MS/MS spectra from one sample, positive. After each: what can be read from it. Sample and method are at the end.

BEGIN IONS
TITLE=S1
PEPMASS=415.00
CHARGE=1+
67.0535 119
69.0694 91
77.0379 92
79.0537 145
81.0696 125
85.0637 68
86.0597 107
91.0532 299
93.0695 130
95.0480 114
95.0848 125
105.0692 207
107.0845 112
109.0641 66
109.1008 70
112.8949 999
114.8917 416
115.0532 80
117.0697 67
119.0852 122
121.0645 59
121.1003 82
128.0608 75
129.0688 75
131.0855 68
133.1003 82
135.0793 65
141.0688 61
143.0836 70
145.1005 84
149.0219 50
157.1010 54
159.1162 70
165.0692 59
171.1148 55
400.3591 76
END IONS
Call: By mass alone: 157.1010 C12H13+, 131.0855 C10H11+, 121.0645 C8H9O+, 119.0852 C9H11+, 117.0697 C9H9+, 109.1008 C8H13+, 93.0695 C7H9+, 86.0597 C4H8NO+, 81.0696 C6H9+. Formula: undetermined. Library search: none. Retention 9.3 min.

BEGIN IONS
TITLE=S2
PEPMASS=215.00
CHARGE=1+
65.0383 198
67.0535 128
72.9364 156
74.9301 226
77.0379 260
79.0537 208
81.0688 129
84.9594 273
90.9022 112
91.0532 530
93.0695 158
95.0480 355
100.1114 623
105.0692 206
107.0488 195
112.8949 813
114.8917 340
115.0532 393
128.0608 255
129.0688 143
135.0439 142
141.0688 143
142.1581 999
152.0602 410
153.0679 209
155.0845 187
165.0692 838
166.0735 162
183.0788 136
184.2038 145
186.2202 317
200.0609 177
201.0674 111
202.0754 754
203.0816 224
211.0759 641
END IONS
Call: By mass alone: 107.0488 C7H7O+, 65.0383 C5H5+. Formula: undetermined. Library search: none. Retention 9.4 min.

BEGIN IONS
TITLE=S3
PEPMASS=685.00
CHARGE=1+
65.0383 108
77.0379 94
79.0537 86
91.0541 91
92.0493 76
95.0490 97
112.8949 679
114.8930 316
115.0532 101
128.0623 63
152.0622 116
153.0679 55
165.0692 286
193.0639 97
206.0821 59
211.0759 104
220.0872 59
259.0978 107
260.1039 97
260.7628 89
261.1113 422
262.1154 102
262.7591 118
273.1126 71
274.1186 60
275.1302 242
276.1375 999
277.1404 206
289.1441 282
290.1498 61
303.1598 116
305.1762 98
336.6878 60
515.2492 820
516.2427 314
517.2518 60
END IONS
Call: Likely inorganic or metal-containing ion. This scan alone may not settle the call. Retention 9.3 min.

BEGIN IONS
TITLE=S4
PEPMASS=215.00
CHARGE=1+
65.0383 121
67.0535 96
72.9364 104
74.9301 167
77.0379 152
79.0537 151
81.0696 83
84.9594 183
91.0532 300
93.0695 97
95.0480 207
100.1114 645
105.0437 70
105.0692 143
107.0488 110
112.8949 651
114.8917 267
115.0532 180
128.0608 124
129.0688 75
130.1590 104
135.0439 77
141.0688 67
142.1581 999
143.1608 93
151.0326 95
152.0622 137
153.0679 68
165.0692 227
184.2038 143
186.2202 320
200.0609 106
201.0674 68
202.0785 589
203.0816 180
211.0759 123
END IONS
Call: By mass alone: 107.0488 C7H7O+, 65.0383 C5H5+. Formula: undetermined. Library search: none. Retention 9.3 min.

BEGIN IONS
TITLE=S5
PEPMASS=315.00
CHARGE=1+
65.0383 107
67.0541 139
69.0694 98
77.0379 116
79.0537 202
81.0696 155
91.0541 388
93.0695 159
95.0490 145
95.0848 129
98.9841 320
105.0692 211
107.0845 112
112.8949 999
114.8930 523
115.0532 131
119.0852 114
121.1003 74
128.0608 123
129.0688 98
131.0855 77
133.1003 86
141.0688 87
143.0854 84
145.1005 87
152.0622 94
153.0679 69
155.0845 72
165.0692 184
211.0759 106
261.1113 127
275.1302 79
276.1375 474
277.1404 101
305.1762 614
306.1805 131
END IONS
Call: Likely inorganic or metal-containing ion. This scan alone may not settle the call. Retention 9.4 min.

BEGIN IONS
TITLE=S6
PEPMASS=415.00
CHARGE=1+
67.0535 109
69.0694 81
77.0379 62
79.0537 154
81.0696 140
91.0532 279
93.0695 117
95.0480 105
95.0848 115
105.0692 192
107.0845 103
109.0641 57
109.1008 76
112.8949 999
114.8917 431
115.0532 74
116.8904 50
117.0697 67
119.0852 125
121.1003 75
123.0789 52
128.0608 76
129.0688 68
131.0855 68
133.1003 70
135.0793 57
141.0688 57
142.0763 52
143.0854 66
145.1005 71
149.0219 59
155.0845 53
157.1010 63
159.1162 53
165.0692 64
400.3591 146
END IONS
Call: By mass alone: 157.1010 C12H13+, 143.0854 C11H11+, 131.0855 C10H11+, 119.0852 C9H11+, 117.0697 C9H9+, 109.1008 C8H13+, 93.0695 C7H9+, 81.0696 C6H9+. Formula: undetermined. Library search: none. Retention 9.3 min.

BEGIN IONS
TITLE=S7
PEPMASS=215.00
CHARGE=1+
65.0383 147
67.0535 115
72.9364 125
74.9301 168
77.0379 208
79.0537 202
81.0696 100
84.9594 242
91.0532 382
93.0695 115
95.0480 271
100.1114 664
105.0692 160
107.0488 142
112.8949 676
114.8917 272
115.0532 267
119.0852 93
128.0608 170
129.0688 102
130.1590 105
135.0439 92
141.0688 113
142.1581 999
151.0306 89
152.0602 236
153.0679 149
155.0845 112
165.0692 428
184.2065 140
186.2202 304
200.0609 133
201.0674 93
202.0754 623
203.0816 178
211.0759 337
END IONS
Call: By mass alone: 107.0488 C7H7O+, 65.0383 C5H5+. Formula: undetermined. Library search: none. Retention 9.3 min.

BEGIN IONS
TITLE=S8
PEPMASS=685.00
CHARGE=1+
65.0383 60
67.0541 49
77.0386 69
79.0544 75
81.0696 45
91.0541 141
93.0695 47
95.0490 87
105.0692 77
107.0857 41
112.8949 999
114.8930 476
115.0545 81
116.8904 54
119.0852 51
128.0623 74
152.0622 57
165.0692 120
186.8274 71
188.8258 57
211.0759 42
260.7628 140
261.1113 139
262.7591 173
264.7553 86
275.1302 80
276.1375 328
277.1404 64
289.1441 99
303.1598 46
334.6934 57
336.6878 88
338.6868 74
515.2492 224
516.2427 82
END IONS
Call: Likely inorganic or metal-containing ion. This scan alone may not settle the call. Retention 9.3 min.

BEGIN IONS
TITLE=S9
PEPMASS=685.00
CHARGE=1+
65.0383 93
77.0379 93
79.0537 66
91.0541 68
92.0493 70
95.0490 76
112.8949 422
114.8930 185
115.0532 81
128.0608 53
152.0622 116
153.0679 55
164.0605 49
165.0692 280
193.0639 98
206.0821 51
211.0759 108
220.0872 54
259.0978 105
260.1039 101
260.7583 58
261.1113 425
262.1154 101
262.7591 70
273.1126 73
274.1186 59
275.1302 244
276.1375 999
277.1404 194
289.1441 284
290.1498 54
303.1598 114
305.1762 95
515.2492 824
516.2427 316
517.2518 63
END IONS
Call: Likely inorganic or metal-containing ion. This scan alone may not settle the call. Retention 9.4 min.

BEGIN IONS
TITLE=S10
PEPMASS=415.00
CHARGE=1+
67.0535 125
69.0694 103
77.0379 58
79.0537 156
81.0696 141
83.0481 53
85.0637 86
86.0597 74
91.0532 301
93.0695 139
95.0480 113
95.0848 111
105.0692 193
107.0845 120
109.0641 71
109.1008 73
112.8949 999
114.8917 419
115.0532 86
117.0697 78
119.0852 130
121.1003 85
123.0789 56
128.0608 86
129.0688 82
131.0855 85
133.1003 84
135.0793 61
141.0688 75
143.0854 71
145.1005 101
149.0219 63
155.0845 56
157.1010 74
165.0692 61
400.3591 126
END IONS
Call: By mass alone: 157.1010 C12H13+, 143.0854 C11H11+, 131.0855 C10H11+, 119.0852 C9H11+, 117.0697 C9H9+, 109.1008 C8H13+, 93.0695 C7H9+, 86.0597 C4H8NO+, 81.0696 C6H9+. Formula: undetermined. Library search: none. Retention 9.3 min.

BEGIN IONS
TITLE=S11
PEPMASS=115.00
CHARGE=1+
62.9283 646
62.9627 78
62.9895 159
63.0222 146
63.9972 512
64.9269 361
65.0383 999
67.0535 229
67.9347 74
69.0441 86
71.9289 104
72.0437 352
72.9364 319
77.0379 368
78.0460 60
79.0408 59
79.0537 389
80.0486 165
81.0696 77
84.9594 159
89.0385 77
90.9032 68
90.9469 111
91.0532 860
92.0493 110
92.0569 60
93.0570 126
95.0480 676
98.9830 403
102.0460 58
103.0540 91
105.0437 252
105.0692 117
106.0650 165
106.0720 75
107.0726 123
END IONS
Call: Formula: undetermined. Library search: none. Retention 9.3 min.

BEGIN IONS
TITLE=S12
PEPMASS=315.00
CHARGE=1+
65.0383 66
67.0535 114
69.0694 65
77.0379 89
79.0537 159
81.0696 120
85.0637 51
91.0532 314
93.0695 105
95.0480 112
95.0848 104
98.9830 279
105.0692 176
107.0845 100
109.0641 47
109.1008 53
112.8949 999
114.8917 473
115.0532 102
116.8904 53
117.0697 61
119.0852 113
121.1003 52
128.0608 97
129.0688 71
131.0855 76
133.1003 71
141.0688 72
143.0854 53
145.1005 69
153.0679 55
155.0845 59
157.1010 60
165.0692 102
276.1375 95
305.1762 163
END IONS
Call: Likely inorganic or metal-containing ion. This scan alone may not settle the call. Retention 9.3 min.

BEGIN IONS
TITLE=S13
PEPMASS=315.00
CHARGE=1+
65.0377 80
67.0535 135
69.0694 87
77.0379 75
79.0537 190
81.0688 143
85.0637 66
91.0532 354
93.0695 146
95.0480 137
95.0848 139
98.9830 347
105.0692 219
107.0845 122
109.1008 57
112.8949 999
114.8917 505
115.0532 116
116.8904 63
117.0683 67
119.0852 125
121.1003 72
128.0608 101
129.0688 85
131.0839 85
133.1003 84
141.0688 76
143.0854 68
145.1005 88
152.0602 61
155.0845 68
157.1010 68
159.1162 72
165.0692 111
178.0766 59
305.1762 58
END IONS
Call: Likely inorganic or metal-containing ion. This scan alone may not settle the call. Retention 9.3 min.

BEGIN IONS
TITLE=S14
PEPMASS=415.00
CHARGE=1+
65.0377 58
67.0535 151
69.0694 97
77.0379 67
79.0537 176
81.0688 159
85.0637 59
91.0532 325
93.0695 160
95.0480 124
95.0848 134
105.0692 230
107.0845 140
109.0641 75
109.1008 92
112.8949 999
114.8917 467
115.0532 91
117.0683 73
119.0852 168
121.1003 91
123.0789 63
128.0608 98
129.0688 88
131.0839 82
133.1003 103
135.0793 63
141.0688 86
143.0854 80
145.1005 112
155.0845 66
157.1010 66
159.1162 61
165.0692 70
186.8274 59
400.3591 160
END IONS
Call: By mass alone: 157.1010 C12H13+, 143.0854 C11H11+, 119.0852 C9H11+, 109.1008 C8H13+, 93.0695 C7H9+. Formula: undetermined. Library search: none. Retention 9.4 min.

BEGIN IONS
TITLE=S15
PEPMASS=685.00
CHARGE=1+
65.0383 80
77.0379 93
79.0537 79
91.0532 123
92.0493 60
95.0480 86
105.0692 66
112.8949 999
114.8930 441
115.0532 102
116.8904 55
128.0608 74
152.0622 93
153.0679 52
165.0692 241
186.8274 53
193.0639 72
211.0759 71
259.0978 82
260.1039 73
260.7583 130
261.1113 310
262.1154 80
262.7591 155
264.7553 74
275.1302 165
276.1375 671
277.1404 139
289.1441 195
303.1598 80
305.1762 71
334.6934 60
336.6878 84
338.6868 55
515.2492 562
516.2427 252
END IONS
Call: Likely inorganic or metal-containing ion. This scan alone may not settle the call. Retention 9.3 min.

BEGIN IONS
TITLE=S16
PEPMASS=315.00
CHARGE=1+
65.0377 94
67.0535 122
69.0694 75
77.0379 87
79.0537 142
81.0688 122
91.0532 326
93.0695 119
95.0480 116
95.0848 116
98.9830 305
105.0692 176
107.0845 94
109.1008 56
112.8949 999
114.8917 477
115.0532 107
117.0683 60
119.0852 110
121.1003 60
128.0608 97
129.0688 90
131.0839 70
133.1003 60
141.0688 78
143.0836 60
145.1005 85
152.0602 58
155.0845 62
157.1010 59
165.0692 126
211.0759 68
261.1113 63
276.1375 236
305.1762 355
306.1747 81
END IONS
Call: Likely inorganic or metal-containing ion. This scan alone may not settle the call. Retention 9.3 min.

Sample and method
Organism listed for the study: Water
Preparation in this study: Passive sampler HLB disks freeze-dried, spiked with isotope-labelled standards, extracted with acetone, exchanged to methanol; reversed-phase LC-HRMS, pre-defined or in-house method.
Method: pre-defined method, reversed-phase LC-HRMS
Material: river water passive sampler extract
Keywords: Network
